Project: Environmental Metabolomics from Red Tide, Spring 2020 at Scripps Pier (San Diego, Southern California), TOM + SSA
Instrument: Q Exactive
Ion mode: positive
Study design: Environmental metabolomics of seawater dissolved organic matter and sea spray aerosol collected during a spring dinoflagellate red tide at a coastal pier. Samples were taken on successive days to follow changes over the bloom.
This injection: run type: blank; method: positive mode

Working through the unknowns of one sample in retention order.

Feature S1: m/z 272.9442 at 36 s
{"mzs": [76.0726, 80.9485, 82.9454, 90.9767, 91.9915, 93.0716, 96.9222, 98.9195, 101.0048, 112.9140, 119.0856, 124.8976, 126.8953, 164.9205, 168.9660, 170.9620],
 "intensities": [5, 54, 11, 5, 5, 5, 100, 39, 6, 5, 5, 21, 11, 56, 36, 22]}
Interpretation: Reads as inorganic or metal-containing ion.

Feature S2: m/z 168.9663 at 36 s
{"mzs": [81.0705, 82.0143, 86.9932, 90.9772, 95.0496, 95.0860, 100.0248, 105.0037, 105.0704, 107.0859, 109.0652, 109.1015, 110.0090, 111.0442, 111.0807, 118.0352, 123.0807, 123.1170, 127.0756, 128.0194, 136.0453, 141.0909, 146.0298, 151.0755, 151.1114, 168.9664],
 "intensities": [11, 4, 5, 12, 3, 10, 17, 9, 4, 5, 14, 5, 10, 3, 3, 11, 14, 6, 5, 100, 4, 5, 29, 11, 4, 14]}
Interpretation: Unknown.

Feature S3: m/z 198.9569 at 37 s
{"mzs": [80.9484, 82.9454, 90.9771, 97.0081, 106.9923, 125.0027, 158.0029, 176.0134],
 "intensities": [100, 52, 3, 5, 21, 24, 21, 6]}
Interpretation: Reads as inorganic or metal-containing ion.

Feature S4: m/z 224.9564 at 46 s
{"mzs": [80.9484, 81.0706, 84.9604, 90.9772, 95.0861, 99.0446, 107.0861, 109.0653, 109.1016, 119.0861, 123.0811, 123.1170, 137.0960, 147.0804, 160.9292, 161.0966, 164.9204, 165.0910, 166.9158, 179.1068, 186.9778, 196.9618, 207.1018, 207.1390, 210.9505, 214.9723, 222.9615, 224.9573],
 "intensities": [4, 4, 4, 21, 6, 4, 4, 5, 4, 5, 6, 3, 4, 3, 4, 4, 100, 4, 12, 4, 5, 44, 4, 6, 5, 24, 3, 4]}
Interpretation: Mass differences fit CO to 196.9618.

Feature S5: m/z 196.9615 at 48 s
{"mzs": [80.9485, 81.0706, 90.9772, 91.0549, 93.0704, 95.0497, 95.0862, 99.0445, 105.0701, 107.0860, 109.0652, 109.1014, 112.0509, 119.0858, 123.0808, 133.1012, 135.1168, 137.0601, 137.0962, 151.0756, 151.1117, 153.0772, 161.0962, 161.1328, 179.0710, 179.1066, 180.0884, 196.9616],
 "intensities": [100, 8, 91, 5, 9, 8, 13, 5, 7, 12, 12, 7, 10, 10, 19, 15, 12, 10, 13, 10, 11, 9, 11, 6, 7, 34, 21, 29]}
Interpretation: Not annotated.

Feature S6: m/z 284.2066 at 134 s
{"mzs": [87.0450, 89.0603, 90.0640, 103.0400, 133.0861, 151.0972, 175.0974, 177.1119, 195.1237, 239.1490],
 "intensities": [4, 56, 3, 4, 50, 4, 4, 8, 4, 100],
 "ion": ["C4H7O2+ (C8H23NO4 lost)", "C4H9O2+ (C8H21NO4 lost)", "", "", "C6H13O3+ (C6H17NO3 lost)", "C6H15O4+ (C6H15NO2 lost)", "", "", "", "C10H23O6+ (C2H7N lost)"]}
Interpretation: Tentatively 3,6,9,12,15-Pentaoxaheptadecan-1-ol, CCOCCOCCOCCOCCOCCO (C12H26O6, [M+NH4]+). Class: Organooxygen compounds.
Structure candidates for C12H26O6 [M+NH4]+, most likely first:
3,6,9,12,15-Pentaoxaheptadecan-1-ol, CCOCCOCCOCCOCCOCCO (54%)
none of these (46%)

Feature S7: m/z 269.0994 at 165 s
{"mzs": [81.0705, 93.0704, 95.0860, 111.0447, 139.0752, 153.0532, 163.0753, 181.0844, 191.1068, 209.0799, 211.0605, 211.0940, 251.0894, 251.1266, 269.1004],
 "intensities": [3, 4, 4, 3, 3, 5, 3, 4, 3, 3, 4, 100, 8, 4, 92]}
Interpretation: Best ion formula, uncertain: C17H17OS+. This spectrum alone may not be enough to confirm it.

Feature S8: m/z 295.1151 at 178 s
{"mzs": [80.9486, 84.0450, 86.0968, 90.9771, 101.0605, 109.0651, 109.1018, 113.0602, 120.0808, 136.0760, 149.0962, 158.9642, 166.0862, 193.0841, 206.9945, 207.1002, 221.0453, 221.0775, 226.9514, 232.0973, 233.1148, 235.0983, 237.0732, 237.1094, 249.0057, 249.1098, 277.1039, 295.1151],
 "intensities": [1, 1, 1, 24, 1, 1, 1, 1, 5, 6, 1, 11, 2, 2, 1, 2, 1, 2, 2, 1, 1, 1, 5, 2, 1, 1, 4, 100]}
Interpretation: Fragments with one fitting formula: 136.0760 C8H10NO+, 120.0808 C8H10N+, 109.0651 C7H9O+. Often a marker: 136.0760 (tyrosine immonium), 120.0808 (phenylalanine immonium); isomers are possible.

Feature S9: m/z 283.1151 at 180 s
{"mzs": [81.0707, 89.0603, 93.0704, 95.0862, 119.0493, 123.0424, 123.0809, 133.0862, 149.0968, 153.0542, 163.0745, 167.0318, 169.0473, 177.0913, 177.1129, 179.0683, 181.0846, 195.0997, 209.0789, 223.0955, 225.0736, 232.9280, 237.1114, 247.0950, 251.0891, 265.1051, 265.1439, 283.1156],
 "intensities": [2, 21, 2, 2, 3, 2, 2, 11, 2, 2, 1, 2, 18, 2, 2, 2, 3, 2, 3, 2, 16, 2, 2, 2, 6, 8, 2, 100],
 "ion": ["C6H9+", "C4H9O2+ (C8H11NaO4 lost)", "C7H9+ (C5H11NaO6 lost)", "C7H11+ (C5H9NaO6 lost)", "C8H7O+ (C4H13NaO5 lost)", "C5H8NaO2+ (C7H12O4 lost)", "C8H11O+ (C4H9NaO5 lost)", "C6H13O3+ (C6H7NaO3 lost)", "C10H13O+ (C2H7NaO5 lost)", "C8H9O3+ (C4H11NaO3 lost)", "C8H12NaO2+ (C4H8O4 lost)", "C6H8NaO4+ (C6H12O2 lost)", "C6H10NaO4+ (C6H10O2 lost)", "C11H13O2+ (CH7NaO4 lost)", "C8H17O4+ (C4H3NaO2 lost)", "C8H12NaO3+ (C4H8O3 lost)", "C8H14NaO3+ (C4H6O3 lost)", "C9H16NaO3+ (C3H4O3 lost)", "C9H14NaO4+ (C3H6O2 lost)", "C10H16NaO4+ (C2H4O2 lost)", "C9H14NaO5+ (C3H6O lost)", "", "C11H18NaO4+ (CH2O2 lost)", "", "C11H16NaO5+ (CH4O lost)", "C12H18NaO5+ (H2O lost)", "", "C12H20NaO6+ (precursor)"]}
Interpretation: Likely formula C12H20O6 ([M+Na]+, ion C12H20NaO6+).

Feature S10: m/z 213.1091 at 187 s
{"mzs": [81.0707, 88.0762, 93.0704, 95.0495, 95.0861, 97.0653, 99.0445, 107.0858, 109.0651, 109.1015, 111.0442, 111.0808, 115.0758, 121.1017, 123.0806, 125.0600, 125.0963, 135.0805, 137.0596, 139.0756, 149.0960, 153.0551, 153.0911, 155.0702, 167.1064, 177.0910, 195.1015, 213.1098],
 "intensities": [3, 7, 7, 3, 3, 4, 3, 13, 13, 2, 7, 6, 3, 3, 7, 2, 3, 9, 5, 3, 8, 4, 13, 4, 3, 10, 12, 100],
 "ion": ["C6H9+ (C3H9NaO4 lost)", "", "C7H9+ (C2H9NaO4 lost)", "C6H7O+ (C3H11NaO3 lost)", "C7H11+ (C2H7NaO4 lost)", "C6H9O+ (C3H9NaO3 lost)", "C5H7O2+ (C4H11NaO2 lost)", "C8H11+ (CH7NaO4 lost)", "C7H9O+ (C2H9NaO3 lost)", "C8H13+ (CH5NaO4 lost)", "C6H7O2+ (C3H11NaO2 lost)", "C7H11O+ (C2H7NaO3 lost)", "C6H11O2+ (C3H7NaO2 lost)", "C9H13+ (H5NaO4 lost)", "C8H11O+ (CH7NaO3 lost)", "C7H9O2+ (C2H9NaO2 lost)", "C8H13O+ (CH5NaO3 lost)", "C9H11O+ (H7NaO3 lost)", "", "C8H11O2+ (CH7NaO2 lost)", "", "", "C9H13O2+ (H5NaO2 lost)", "", "", "", "", "C9H18NaO4+ (precursor)"]}
Interpretation: Best ion formula, uncertain: C9H18NaO4+. This ion alone may not settle the call.

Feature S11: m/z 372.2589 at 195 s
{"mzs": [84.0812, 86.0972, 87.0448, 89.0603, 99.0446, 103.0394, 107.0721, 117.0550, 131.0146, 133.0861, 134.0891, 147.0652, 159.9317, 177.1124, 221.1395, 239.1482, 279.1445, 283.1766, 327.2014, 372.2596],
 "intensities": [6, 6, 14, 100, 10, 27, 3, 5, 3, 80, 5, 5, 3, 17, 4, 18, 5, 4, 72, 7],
 "ion": ["", "", "C4H7O2+", "C4H9O2+", "C5H7O2+", "C4H7O3+", "", "C5H9O3+", "", "C6H13O3+", "", "C6H11O4+", "", "C8H17O4+ (C8H21NO4 lost)", "", "", "", "", "C14H31O8+ (C2H7N lost)", "C16H38NO8+ (precursor)"]}
Interpretation: Likely formula C16H34O8 ([M+NH4]+, ion C16H38NO8+).
Structure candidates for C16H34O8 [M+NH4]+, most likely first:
CCOCCOCCOCCOCCOCCOCCOCCO (30%)
CCC(O)COCCOCCOCCOCCOCCOCCO (5%)
none of these (65%)

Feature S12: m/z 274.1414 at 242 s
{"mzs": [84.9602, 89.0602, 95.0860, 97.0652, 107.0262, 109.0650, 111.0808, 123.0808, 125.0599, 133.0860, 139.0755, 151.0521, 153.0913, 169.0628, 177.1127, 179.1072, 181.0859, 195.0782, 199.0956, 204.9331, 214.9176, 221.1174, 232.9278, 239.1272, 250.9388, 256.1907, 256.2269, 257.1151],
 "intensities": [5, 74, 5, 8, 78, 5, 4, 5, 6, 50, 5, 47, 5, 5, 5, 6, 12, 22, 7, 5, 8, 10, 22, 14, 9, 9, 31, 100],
 "ion": ["", "C4H9O2+ (C6H16ClNO3 lost)", "C7H11+ (C3H14ClNO5 lost)", "C6H9O+ (C4H16ClNO4 lost)", "C4H8ClO+ (C6H17NO4 lost)", "C7H9O+ (C3H16ClNO4 lost)", "C7H11O+ (C3H14ClNO4 lost)", "C8H11O+ (C2H14ClNO4 lost)", "C7H9O2+ (C3H16ClNO3 lost)", "C6H13O3+ (C4H12ClNO2 lost)", "C8H11O2+ (C2H14ClNO3 lost)", "", "", "C6H14ClO3+ (C4H11NO2 lost)", "C8H17O4+ (C2H8ClNO lost)", "", "", "C8H16ClO3+ (C2H9NO2 lost)", "", "", "", "", "", "", "", "", "", "C10H22ClO5+ (NH3 lost)"]}
Interpretation: Tentatively 2-[2-[2-[2-(2-chloroethoxy)ethoxy]ethoxy]ethoxy]ethanol, OCCOCCOCCOCCOCCCl (C10H21ClO5, [M+NH4]+). Class: Organooxygen compounds.
Structure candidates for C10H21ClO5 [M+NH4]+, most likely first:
2-[2-[2-[2-(2-chloroethoxy)ethoxy]ethoxy]ethoxy]ethanol, OCCOCCOCCOCCOCCCl (69%)
none of these (31%)

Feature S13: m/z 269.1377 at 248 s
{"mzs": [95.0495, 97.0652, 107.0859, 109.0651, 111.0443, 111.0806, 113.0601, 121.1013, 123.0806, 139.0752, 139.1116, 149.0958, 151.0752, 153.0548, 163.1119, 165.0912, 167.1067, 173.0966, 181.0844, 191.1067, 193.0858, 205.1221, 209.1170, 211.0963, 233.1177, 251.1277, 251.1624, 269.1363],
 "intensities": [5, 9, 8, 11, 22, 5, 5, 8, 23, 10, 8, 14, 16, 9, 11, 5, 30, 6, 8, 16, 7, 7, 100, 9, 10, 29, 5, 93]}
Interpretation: Mass differences fit H2O to 251.1277, C2H4O2 to 209.1170, C6H10O4 to 123.0806. Fragments with one fitting formula: 163.1119 C11H15O+, 153.0548 C8H9O3+, 123.0806 C8H11O+, 121.1013 C9H13+, 113.0601 C6H9O2+, 111.0443 C6H7O2+, 109.0651 C7H9O+, 107.0859 C8H11+, 97.0652 C6H9O+, 95.0495 C6H7O+.

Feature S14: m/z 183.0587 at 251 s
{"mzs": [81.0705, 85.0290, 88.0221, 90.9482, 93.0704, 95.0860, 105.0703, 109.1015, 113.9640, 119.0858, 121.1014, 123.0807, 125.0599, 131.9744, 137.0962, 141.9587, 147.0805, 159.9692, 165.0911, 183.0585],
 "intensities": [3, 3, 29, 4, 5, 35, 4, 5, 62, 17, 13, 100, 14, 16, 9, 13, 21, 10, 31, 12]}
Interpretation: Fragments with one fitting formula: 147.0805 C10H11O+, 123.0807 C8H11O+, 119.0858 C9H11+, 95.0860 C7H11+.

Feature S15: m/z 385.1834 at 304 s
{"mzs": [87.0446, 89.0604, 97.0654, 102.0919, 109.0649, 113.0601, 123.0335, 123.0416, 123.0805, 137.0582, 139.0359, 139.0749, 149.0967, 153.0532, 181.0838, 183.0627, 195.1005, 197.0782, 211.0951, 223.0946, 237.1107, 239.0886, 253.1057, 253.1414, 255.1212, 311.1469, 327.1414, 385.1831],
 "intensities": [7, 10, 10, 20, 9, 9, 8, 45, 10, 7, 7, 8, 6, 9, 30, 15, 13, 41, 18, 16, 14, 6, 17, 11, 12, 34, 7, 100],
 "ion": ["C4H7O2+", "C4H9O2+", "C6H9O+", "", "C7H9O+", "C6H9O2+", "", "C5H8NaO2+", "C8H11O+", "C6H10NaO2+", "", "C8H11O2+", "C10H13O+", "C6H10NaO3+", "C8H14NaO3+", "C7H12NaO4+", "C9H16NaO3+ (C8H14O5 lost)", "C8H14NaO4+ (C9H16O4 lost)", "C9H16NaO4+ (C8H14O4 lost)", "C10H16NaO4+ (C7H14O4 lost)", "C11H18NaO4+ (C6H12O4 lost)", "", "C11H18NaO5+ (C6H12O3 lost)", "C12H22NaO4+ (C5H8O4 lost)", "C11H20NaO5+ (C6H10O3 lost)", "C14H24NaO6+ (C3H6O2 lost)", "C14H24NaO7+ (C3H6O lost)", "C17H30NaO8+ (precursor)"]}
Interpretation: Best ion formula, uncertain: C17H30NaO8+. This ion alone may not settle the call.

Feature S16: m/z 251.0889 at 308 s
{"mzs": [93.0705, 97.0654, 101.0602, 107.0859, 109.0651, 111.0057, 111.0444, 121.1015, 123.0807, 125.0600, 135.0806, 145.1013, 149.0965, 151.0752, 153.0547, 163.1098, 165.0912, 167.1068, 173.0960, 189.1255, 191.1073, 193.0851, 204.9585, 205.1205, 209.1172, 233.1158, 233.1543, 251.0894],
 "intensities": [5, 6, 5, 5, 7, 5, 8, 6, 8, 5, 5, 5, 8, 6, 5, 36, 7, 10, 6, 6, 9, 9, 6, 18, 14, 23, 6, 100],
 "ion": ["C7H9+ (C4H7NaO5 lost)", "C6H9O+ (C5H7NaO4 lost)", "C5H9O2+ (C6H7NaO3 lost)", "C8H11+ (C3H5NaO5 lost)", "C7H9O+ (C4H7NaO4 lost)", "C3H4NaO3+ (C8H12O2 lost)", "C6H7O2+ (C5H9NaO3 lost)", "C9H13+ (C2H3NaO5 lost)", "C8H11O+ (C3H5NaO4 lost)", "C7H9O2+ (C4H7NaO3 lost)", "C9H11O+ (C2H5NaO4 lost)", "", "C10H13O+ (CH3NaO4 lost)", "C9H11O2+ (C2H5NaO3 lost)", "C8H9O3+ (C3H7NaO2 lost)", "C9H16NaO+ (C2O4 lost)", "C10H13O2+ (CH3NaO3 lost)", "C10H15O2+ (CHNaO3 lost)", "", "", "", "C9H14NaO3+ (C2H2O2 lost)", "", "", "", "", "", "C11H16NaO5+ (precursor)"]}
Interpretation: Likely formula C11H16O5 ([M+Na]+, ion C11H16NaO5+).

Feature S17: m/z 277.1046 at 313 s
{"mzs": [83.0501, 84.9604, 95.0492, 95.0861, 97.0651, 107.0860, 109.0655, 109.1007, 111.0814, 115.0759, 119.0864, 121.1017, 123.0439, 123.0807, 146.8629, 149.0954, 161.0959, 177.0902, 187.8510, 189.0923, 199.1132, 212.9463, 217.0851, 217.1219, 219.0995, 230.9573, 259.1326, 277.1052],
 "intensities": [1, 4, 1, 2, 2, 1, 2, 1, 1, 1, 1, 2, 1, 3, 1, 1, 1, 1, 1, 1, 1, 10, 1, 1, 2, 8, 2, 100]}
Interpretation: The ion is C13H18NaO5+. This ion alone may not settle the call.

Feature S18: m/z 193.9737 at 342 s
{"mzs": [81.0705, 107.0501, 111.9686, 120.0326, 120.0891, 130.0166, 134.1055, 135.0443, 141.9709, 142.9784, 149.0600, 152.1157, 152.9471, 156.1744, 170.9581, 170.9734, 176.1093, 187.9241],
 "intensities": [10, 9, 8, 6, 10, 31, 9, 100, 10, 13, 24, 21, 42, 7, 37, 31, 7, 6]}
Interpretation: Unknown.

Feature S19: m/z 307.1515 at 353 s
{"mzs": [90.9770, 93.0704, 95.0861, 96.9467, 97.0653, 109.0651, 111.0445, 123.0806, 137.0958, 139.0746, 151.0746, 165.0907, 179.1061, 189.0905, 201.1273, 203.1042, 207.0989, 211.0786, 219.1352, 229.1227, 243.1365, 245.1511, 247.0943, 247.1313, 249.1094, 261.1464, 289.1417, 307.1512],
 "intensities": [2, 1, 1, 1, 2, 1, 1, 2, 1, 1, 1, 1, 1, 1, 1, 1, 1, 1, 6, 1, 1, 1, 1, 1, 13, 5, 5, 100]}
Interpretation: Likely formula C15H24O5 ([M+Na]+, ion C15H24NaO5+).
